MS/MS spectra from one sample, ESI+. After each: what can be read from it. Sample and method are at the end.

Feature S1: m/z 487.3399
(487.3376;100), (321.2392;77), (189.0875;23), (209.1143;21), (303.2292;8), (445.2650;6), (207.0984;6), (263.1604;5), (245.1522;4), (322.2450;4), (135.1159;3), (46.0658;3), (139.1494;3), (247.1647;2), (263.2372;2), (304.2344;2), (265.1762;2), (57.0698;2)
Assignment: Unknown.

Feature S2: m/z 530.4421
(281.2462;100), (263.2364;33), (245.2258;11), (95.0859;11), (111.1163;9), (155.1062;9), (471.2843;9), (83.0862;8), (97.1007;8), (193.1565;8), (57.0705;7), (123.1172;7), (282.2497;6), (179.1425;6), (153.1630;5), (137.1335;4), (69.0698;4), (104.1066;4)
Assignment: Tentative composition C30H60NO6+.
Candidates for C30H56O6 [M+NH4]+, with the chance of each: 9,10-di(hexanoyloxy)octadecanoic acid, CCCCCCCCC(OC(=O)CCCCC)C(CCCCCCCC(=O)O)OC(=O)CCCCC, p=0.14; something else, p=0.86
Assigned peaks: 281.2462: C18H33O2+; 263.2364: C18H31O+; 245.2258: C18H29+; 179.1425: C12H19O+; 155.1062: C9H15O2+; 153.1630: C11H21+; 123.1172: C9H15+; 111.1163: C8H15+; 97.1007: C7H13+; 95.0859: C7H11+; 83.0862: C6H11+; 69.0698: C5H9+; 57.0705: C4H9+

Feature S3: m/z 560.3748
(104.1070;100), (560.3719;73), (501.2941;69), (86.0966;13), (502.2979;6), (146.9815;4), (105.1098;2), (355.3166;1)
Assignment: By mass alone: 104.1070 C5H14NO+, 86.0966 C5H12N+. Commonly read as 104.1070 (choline), though other structures fit.

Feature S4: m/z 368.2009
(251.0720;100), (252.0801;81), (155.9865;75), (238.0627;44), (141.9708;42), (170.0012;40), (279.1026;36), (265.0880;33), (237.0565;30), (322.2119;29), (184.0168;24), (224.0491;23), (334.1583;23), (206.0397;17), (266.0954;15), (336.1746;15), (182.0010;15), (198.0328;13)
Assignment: Neutral losses: CH4O to 336.1746. Tentative formulas, best first: C18H30N3O3S+ (score 0.21, explains 100%).

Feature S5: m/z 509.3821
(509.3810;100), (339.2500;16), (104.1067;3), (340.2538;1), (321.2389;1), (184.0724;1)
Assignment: Tentative composition C28H54NaO6+.
Assigned peaks: 509.3810: C28H54NaO6+ precursor; 339.2500: C18H36NaO4+ loss of C10H18O2; 321.2389: C18H34NaO3+ loss of C10H20O3

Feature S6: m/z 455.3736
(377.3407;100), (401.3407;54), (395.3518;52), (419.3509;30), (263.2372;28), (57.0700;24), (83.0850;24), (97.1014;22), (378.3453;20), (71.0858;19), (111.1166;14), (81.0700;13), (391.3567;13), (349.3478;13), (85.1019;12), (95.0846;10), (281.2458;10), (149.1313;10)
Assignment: Tentative composition C27H51O5+.
Assigned peaks: 419.3509: C27H47O3+ loss of 2 H2O; 401.3407: C27H45O2+ loss of 3 H2O; 395.3518: C25H47O3+ loss of C2H4O2; 391.3567: C26H47O2+ loss of CH2O2 + H2O; 377.3407: C25H45O2+ loss of C2H6O3; 281.2458: C18H33O2+ loss of C9H18O3; 263.2372: C18H31O+ loss of C9H20O4; 149.1313: C11H17+; 111.1166: C8H15+; 97.1014: C7H13+; 95.0846: C7H11+; 85.1019: C6H13+; 83.0850: C6H11+; 81.0700: C6H9+; 71.0858: C5H11+; 57.0700: C4H9+

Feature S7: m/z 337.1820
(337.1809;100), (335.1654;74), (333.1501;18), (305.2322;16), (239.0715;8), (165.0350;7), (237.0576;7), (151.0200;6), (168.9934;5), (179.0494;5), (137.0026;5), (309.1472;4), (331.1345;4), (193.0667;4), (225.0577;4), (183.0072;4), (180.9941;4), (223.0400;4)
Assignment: Likely iron adduct ion: FeC18H33O2+.

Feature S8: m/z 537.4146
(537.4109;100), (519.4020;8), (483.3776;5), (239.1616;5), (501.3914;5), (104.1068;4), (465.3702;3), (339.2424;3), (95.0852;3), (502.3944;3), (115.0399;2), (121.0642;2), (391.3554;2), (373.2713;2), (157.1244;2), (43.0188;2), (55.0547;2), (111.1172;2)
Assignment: Tentative composition C32H57O6+.

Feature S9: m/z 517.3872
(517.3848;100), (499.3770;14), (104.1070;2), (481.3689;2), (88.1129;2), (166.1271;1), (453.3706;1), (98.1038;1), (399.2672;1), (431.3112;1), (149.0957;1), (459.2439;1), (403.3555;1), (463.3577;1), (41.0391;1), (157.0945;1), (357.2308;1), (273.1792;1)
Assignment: Neutral losses: H2O to 499.3770, CH2O2 + H2O to 453.3706. By mass alone: 149.0957 C10H13O+, 104.1070 C5H14NO+, 41.0391 C3H5+.

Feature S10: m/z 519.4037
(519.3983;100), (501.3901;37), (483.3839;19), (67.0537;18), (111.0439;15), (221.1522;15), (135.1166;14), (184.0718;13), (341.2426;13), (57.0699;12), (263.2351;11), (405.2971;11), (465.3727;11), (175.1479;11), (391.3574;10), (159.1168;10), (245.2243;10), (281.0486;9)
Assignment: Neutral losses: 3 H2O to 465.3727. By mass alone: 159.1168 C12H15+, 135.1166 C10H15+, 111.0439 C6H7O2+, 67.0537 C5H7+, 57.0699 C4H9+.

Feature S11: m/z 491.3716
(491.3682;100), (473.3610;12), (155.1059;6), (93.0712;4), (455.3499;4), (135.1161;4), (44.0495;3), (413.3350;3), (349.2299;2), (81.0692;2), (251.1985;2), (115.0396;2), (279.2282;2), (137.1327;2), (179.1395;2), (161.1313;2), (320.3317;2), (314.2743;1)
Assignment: Neutral losses: H2O to 473.3610, 2 H2O to 455.3499. By mass alone: 161.1313 C12H17+, 137.1327 C10H17+, 135.1161 C10H15+, 81.0692 C6H9+, 44.0495 C2H6N+.

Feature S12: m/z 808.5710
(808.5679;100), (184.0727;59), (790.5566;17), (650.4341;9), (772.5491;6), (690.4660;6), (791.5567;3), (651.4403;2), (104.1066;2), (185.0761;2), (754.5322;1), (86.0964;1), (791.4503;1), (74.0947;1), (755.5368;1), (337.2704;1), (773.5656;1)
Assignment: C42H83NO11P+; most likely C42H82NO11P as [M+H]+. No structure assigned. Likely class: Glycerophospholipids.
Candidates for C42H82NO11P [M+H]+, with the chance of each: CCCCCCCCCCCCCCCC(=O)OCC(COP(=O)([O-])OCC[N+](C)(C)C)OC(=O)CCCCCCCC1OOC(CCCCCCCC)O1, p=0.44; something else, p=0.56
Assigned peaks: 808.5679: C42H83NO11P+ precursor; 790.5566: C42H81NO10P+ loss of H2O; 772.5491: C42H79NO9P+ loss of 2 H2O; 690.4660: C36H69NO9P+ loss of C6H14O2; 184.0727: C5H15NO4P+

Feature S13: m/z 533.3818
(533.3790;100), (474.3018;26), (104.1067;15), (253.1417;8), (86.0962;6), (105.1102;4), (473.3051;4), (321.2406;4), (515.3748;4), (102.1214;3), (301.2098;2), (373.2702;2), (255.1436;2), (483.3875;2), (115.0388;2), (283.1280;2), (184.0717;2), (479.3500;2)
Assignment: By mass alone: 115.0388 C5H7O3+, 104.1067 C5H14NO+, 86.0962 C5H12N+. Commonly read as 104.1067 (choline), though other structures fit.

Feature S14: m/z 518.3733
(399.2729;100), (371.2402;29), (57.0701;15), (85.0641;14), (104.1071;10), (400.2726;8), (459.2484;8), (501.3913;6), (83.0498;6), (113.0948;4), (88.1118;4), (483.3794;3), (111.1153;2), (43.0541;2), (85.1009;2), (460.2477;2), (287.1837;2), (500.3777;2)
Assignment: By mass alone: 104.1071 C5H14NO+, 83.0498 C5H7O+, 57.0701 C4H9+.

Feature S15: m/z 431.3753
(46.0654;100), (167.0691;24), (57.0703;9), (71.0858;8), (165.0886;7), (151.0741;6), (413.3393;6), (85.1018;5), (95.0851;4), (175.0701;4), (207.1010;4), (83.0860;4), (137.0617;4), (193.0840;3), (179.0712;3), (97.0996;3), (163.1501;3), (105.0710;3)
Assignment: By mass alone: 71.0858 C5H11+, 57.0703 C4H9+, 46.0654 C2H8N+. Tentative formulas, best first: C26H47N4O+ (score 0.10, explains 52%).

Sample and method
Species: Homo sapiens
MS platform: 6545 Q-TOF LC/MS
Dataset: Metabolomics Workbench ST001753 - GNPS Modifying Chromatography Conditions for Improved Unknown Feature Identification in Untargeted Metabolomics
Tags: GNPS
